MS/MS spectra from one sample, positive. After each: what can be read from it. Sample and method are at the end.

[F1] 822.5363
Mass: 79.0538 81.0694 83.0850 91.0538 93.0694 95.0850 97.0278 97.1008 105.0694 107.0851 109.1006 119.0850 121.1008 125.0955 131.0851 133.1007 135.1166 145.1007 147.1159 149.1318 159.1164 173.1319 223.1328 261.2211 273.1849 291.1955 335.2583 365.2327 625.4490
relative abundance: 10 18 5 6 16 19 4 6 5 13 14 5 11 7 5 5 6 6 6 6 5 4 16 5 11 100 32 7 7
ion: [C6H7+] [C6H9+] [C6H11+] [C7H7+] [C7H9+] [C7H11+] [C5H5O2+] [C7H13+] [C8H9+] [C8H11+] [C8H13+] [C9H11+] [C9H13+] [C8H13O+] [C10H11+] [C10H13+] [C10H15+] [C11H13+] [C11H15+] [C11H17+] [C12H15+] - [C13H19O3+] [C18H29O+] [C18H25O2+] [C18H27O3+] [C21H35O3+] [C21H33O5+] [C32H65O11+]
Interpretation: Ion C45H76NO12+, likely [M+NH4]+ of C45H72O12; structure open. Confidence 0.75.

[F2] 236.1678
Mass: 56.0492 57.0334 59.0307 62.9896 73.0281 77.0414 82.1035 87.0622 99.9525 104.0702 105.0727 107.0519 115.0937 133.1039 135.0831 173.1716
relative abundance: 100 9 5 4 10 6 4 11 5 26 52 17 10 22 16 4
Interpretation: Candidate ion formulas, none certain: C11H26NO2S+ (76% of fragment height). The first would be C11H25NO2S as [M+H]+. Assuming C11H26NO2S+: peaks explained: 135.0831 C6H15OS+, 133.1039 C7H17S+, 107.0519 C4H11OS+, 105.0727 C5H13S+, 104.0702 C4H10NO2+, 77.0414 C3H9S+, 73.0281 C3H5O2+, 57.0334 C3H5O+, 56.0492 C3H6N+. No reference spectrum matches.

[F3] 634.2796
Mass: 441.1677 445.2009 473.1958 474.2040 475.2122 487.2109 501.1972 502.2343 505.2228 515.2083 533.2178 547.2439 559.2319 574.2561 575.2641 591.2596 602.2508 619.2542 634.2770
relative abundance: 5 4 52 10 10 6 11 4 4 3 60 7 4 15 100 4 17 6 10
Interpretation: Mass differences fit CH4O to 602.2508, C2H4O2 to 574.2561. Candidate ion formulas, none certain: C31H44N3O9S+ (100% of fragment height). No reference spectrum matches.

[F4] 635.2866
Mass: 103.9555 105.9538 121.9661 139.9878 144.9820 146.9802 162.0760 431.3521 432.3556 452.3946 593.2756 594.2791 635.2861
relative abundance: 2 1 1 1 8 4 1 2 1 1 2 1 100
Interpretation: Mass differences fit C2H2O to 593.2756. By mass alone: 162.0760 C6H12NO4+. No confident formula. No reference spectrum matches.

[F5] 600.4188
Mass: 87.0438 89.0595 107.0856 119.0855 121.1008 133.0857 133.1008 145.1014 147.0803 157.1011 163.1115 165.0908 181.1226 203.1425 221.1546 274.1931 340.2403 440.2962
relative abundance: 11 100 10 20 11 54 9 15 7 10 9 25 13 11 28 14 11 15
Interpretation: By mass alone: 163.1115 C11H15O+, 157.1011 C12H13+, 145.1014 C11H13+, 133.1008 C10H13+, 133.0857 C6H13O3+, 121.1008 C9H13+, 119.0855 C9H11+, 107.0856 C8H11+, 89.0595 C4H9O2+, 87.0438 C4H7O2+. Commonly read as 133.0857 (polyethylene glycol unit), 89.0595 (polyethylene glycol unit), though other structures fit. No confident formula. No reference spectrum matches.

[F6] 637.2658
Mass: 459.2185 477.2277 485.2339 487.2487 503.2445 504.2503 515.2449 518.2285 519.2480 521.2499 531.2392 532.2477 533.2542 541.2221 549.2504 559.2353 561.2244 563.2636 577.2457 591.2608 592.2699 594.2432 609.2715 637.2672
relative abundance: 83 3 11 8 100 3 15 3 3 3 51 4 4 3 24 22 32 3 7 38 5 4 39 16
ion: - - - - - - - - - - [C33H31N4O3+] - - - - - - - - [C35H35N4O5+ loss of CH2O2] - - [C35H37N4O6+ loss of CO] [precursor]
Interpretation: Best ion formula, uncertain: C36H37N4O7+. The call may need more than this one scan. Confidence 0.61.

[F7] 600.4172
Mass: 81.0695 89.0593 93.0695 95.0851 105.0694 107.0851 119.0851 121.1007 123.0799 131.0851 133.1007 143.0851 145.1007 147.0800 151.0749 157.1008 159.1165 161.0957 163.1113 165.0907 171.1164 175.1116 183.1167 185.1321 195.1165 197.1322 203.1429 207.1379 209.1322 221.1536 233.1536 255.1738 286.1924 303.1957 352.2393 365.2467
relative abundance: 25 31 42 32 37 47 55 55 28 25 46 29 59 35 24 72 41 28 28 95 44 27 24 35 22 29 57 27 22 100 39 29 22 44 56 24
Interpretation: By mass alone: 171.1164 C13H15+, 163.1113 C11H15O+, 159.1165 C12H15+, 157.1008 C12H13+, 145.1007 C11H13+, 143.0851 C11H11+, 133.1007 C10H13+, 131.0851 C10H11+, 123.0799 C8H11O+, 121.1007 C9H13+, 119.0851 C9H11+, 107.0851 C8H11+, 105.0694 C8H9+, 95.0851 C7H11+, 93.0695 C7H9+, 89.0593 C4H9O2+, 81.0695 C6H9+. Commonly read as 89.0593 (polyethylene glycol unit), though other structures fit. Candidate ion formulas, none certain: C36H59NO4P+ (100% of fragment height). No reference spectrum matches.

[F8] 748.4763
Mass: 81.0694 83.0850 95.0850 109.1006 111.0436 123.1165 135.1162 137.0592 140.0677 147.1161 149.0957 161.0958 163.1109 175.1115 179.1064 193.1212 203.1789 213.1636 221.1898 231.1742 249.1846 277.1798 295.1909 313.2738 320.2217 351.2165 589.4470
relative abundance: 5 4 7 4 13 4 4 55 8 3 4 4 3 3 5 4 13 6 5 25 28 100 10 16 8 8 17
ion: [C6H9+] - [C7H11+] - [C6H7O2+] - [C10H15+] [C8H9O2+] - - - [C11H13O+] - - [C11H15O2+] - [C15H23+] [C16H21+] [C15H25O+] [C16H23O+] [C16H25O2+] [C17H25O3+] [C17H27O4+] [C19H37O3+] [C19H30NO3+] [C20H31O5+] [C36H61O6+]
Interpretation: Best ion formula, uncertain: C38H71NO11P+. Confidence 0.52.

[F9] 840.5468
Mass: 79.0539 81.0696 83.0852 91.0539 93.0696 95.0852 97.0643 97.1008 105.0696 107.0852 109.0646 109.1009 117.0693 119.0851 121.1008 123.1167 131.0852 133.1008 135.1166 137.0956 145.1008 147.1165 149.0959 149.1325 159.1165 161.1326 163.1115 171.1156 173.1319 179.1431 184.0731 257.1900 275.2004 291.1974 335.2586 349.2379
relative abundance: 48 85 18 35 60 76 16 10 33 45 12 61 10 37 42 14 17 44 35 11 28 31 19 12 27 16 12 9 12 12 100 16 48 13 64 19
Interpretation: By mass alone: 173.1319 C13H17+, 163.1115 C11H15O+, 161.1326 C12H17+, 159.1165 C12H15+, 149.1325 C11H17+, 149.0959 C10H13O+, 147.1165 C11H15+, 145.1008 C11H13+, 137.0956 C9H13O+, 135.1166 C10H15+, 133.1008 C10H13+, 131.0852 C10H11+, 123.1167 C9H15+, 121.1008 C9H13+, 119.0851 C9H11+, 117.0693 C9H9+, 109.1009 C8H13+, 109.0646 C7H9O+, 107.0852 C8H11+, 105.0696 C8H9+, 97.1008 C7H13+, 97.0643 C6H9O+, 95.0852 C7H11+, 93.0696 C7H9+, 91.0539 C7H7+, 83.0852 C6H11+, 81.0696 C6H9+, 79.0539 C6H7+. Commonly read as 91.0539 (benzyl or tropylium), though other structures fit. No confident formula. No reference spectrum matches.

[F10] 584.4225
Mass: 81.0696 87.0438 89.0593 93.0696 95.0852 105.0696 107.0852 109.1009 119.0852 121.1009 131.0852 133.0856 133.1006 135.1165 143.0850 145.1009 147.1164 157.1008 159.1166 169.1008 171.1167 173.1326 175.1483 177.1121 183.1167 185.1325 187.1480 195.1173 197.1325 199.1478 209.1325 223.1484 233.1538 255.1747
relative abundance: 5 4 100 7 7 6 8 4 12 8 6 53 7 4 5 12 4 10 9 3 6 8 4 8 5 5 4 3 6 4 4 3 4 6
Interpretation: By mass alone: 173.1326 C13H17+, 171.1167 C13H15+, 159.1166 C12H15+, 157.1008 C12H13+, 145.1009 C11H13+, 133.1006 C10H13+, 133.0856 C6H13O3+, 131.0852 C10H11+, 121.1009 C9H13+, 119.0852 C9H11+, 107.0852 C8H11+, 105.0696 C8H9+, 95.0852 C7H11+, 93.0696 C7H9+, 89.0593 C4H9O2+. Commonly read as 133.0856 (polyethylene glycol unit), 89.0593 (polyethylene glycol unit), though other structures fit. No confident formula. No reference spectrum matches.

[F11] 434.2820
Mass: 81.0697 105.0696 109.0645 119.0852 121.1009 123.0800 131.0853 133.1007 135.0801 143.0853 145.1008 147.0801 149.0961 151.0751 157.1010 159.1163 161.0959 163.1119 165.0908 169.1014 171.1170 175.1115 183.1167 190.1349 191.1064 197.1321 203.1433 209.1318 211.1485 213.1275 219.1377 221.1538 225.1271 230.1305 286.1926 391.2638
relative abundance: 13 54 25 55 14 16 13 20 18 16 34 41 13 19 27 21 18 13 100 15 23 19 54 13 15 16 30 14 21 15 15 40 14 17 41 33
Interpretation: By mass alone: 171.1170 C13H15+, 169.1014 C13H13+, 165.0908 C10H13O2+, 163.1119 C11H15O+, 159.1163 C12H15+, 157.1010 C12H13+, 149.0961 C10H13O+, 145.1008 C11H13+, 143.0853 C11H11+, 135.0801 C9H11O+, 133.1007 C10H13+, 131.0853 C10H11+, 123.0800 C8H11O+, 121.1009 C9H13+, 119.0852 C9H11+, 109.0645 C7H9O+, 105.0696 C8H9+, 81.0697 C6H9+. Candidate ion formulas, none certain: C25H41NO3P+ (100% of fragment height). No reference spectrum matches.

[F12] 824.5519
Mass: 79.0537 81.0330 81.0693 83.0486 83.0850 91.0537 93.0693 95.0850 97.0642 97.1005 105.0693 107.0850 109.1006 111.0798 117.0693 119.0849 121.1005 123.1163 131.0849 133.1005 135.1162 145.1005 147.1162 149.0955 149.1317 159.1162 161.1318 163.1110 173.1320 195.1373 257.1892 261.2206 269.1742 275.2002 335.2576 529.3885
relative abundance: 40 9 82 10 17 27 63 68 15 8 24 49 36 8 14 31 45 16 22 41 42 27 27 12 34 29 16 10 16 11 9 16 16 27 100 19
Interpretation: By mass alone: 173.1320 C13H17+, 161.1318 C12H17+, 159.1162 C12H15+, 149.1317 C11H17+, 149.0955 C10H13O+, 147.1162 C11H15+, 145.1005 C11H13+, 135.1162 C10H15+, 133.1005 C10H13+, 131.0849 C10H11+, 123.1163 C9H15+, 121.1005 C9H13+, 119.0849 C9H11+, 117.0693 C9H9+, 111.0798 C7H11O+, 109.1006 C8H13+, 107.0850 C8H11+, 105.0693 C8H9+, 97.1005 C7H13+, 97.0642 C6H9O+, 95.0850 C7H11+, 93.0693 C7H9+, 91.0537 C7H7+, 83.0850 C6H11+, 83.0486 C5H7O+, 81.0693 C6H9+, 81.0330 C5H5O+, 79.0537 C6H7+. Commonly read as 91.0537 (benzyl or tropylium), though other structures fit. No confident formula. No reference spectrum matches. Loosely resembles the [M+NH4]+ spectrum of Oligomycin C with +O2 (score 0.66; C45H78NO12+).

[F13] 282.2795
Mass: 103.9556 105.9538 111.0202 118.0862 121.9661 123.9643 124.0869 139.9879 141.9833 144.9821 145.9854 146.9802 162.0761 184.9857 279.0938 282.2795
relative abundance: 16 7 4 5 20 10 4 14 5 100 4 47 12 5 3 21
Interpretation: Best ion formula, uncertain: C18H36NO+. Much of the strong signal is not assigned to this ion.

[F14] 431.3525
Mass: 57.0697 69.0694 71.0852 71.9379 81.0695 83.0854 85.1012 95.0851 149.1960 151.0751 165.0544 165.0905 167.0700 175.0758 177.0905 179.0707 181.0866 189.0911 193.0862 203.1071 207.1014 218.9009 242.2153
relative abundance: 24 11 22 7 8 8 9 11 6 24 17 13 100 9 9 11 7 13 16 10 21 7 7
ion: [C4H9+] [C5H9+] [C5H11+] - [C6H9+] [C6H11+] [C6H13+] [C7H11+] - [C9H11O2+] [C9H9O3+] [C10H13O2+] [C9H11O3+] [C11H11O2+] [C11H13O2+] [C10H11O3+] [C10H13O3+] [C12H13O2+] [C11H13O3+] [C13H15O2+] [C12H15O3+] - -
Interpretation: Ion C28H47O3+, likely [M+H]+ of C28H46O3; structure open. Confidence 0.74.
Structure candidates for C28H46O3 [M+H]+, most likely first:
- CC(=CCC1=C(O)C(C)=C(C)C(=O)C1=O)CCCC(C)CCCC(C)CCCC(C)C, p=0.25
- CC1=C(C)C2=C(CCC(C)(CCCC(C)CCCC(C)CCCC(C)C)O2)C(=O)C1=O, p=0.19
- 2-hexadecyl-2,7,8-trimethyl-3,4-dihydrochromene-5,6-dione, CCCCCCCCCCCCCCCCC1(C)CCC2=C(O1)C(C)=C(C)C(=O)C2=O, p=0.03
- not listed, p=0.53

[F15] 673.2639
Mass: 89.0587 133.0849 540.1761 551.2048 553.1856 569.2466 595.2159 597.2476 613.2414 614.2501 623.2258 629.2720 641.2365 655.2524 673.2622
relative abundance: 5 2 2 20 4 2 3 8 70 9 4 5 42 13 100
ion: - - - - - - - - [C35H34N4NaO5+ loss of C2H4O2] - - [C36H38N4NaO5+ loss of CO2] [C36H34N4NaO6+ loss of CH4O] [C37H36N4NaO6+ loss of H2O] [precursor]
Interpretation: Best ion formula, uncertain: C37H38N4NaO7+. Confidence 0.66.
Structure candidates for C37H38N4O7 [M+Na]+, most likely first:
- C=CC1=C(C)C2=NC1=CC1=NC(=CC3=NC4=C(C5=NC(=C2)C(C)C5CCC(=O)OC)C(OC)(C(=O)OC)OC(=O)C4=C3C)C(CC)=C1C, p=0.09
- C=CC1=C(C)C2=NC1=CC1=NC(=CC3=NC4=C(C5=NC(=C2)C(C)C5CCC(=O)OCC)C(O)(C(=O)OC)OC(=O)C4=C3C)C(CC)=C1C (in silico), p=0.08
- Petasiphyll A, C=Cc1c(C)c2cc3nc(c4c5[nH]c(cc6nc(cc1[nH]2)C(C=O)=C6CC)c(C)c5C(=O)C4(OC)C(=O)OC)C(CCC(=O)OC)C3C, p=0.04
- not listed, p=0.79
